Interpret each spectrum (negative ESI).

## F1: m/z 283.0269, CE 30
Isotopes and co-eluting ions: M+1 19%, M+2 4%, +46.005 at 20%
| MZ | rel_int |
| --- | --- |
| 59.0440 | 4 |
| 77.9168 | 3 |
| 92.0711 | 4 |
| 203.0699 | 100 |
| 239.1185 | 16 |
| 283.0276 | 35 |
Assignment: Losses from the precursor: SO3 to 203.0699. Tentative formulas, best first: C12H11O6S- (score 0.44, explains 51%). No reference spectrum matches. Eluted at 67 s.

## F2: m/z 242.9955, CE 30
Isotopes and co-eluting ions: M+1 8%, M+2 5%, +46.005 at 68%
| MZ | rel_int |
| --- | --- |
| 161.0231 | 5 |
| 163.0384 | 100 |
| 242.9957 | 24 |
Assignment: Ion C9H7O6S-, likely [M-H]- of C9H8O6S; structure open. (p = 0.87). Eluted at 70 s.
Peak assignments: 242.9957 precursor | 163.0384 C9H7O3- | 161.0231 C9H5O3-

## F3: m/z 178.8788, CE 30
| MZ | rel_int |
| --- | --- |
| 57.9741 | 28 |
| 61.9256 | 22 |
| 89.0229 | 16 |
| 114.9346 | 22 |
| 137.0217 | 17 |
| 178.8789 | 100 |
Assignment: Reads as inorganic or metal-containing ion. (p = 0.65) The spectrum may be mixed. Eluted at 72 s.

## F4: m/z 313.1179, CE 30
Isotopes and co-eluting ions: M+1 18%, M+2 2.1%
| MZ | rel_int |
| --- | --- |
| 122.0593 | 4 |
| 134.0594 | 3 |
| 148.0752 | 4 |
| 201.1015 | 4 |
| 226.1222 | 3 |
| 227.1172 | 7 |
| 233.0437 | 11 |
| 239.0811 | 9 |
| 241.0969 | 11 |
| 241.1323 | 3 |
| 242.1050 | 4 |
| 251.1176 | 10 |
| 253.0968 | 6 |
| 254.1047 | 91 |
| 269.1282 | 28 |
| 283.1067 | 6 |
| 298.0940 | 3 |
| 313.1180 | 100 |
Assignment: Tentative composition C17H17N2O4-. A better scan would help confirm this. (p = 0.89). Eluted at 69 s.
Ranked candidates for C17H18N2O4 [M-H]-: COc1ccc2[nH]c3c(c2c1)CCN1C(=O)CC(C(=O)O)C31C (in silico): 6% | C=CC1=C(C)C(=Cc2[nH]c(C=O)c(CCC(=O)O)c2C)NC1=O: 4% | CCC1=C(C)C(=O)n2c1cc1c(C)c(CC(=O)O)c(C)n1c2=O: 3% | none of these: 87%
Peak assignments: 313.1180 precursor | 283.1067 C16H15N2O3- | 269.1282 C16H17N2O2- | 253.0968 C15H13N2O2- | 251.1176 C16H15N2O- | 241.0969 C14H13N2O2- | 239.0811 C14H11N2O2- | 227.1172 C14H15N2O- | 148.0752 C9H10NO- | 122.0593 C7H8NO-

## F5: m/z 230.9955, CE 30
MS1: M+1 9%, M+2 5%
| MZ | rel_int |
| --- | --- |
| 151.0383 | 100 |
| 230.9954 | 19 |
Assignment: Ion C8H7O6S-, likely [M-H]- of C8H8O6S; structure open. (p = 0.77). Eluted at 68 s.
Peak assignments: 230.9954 precursor | 151.0383 C8H7O3-

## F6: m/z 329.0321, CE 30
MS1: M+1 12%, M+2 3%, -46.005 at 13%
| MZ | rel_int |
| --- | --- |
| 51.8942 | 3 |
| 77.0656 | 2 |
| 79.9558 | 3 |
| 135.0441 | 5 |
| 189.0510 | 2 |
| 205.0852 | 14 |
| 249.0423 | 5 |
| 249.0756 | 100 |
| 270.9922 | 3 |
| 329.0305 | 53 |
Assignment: Ion formula C13H13O8S-; adduct and structure open. A better scan would help confirm this. (p = 0.95). Eluted at 72 s.
Peak assignments: 329.0305 precursor | 249.0756 C13H13O5- | 205.0852 C12H13O3- | 135.0441 C8H7O2-

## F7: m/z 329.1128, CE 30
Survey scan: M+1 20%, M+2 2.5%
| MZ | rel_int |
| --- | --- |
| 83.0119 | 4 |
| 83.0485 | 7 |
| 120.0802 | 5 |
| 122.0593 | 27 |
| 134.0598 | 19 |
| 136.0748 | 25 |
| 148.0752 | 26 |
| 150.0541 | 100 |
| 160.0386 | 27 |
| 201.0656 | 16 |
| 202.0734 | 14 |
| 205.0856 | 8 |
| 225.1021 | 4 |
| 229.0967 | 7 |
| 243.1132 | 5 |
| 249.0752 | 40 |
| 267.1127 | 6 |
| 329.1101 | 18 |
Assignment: Tentative composition C17H17N2O5-. (p = 0.74). Eluted at 69 s.
Peak assignments: 329.1101 precursor | 267.1127 C16H15N2O2- | 249.0752 C13H13O5- | 243.1132 C14H15N2O2- | 229.0967 C13H13N2O2- | 205.0856 C12H13O3- | 201.0656 C11H9N2O2- | 160.0386 C9H6NO2- | 150.0541 C8H8NO2- | 148.0752 C9H10NO- | 136.0748 C8H10NO- | 134.0598 C8H8NO- | 122.0593 C7H8NO- | 120.0802 C8H10N- | 83.0485 C5H7O-

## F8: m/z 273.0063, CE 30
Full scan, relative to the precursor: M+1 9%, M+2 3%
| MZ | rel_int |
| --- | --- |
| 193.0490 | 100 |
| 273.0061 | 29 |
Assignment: Ion C10H9O7S-, likely [M-H]- of C10H10O7S; structure open. A better scan would help confirm this. (p = 0.92). Eluted at 68 s.
Peak assignments: 273.0061 precursor | 193.0490 C10H9O4-

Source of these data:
Species: Homo sapiens
MS platform: Thermo Q Exactive Plus Orbitrap
Time: time point 13
Material: jejunum lumen supernatant
Method: HILIC, negative mode
Sample metadata: factor: Time point 13
Title: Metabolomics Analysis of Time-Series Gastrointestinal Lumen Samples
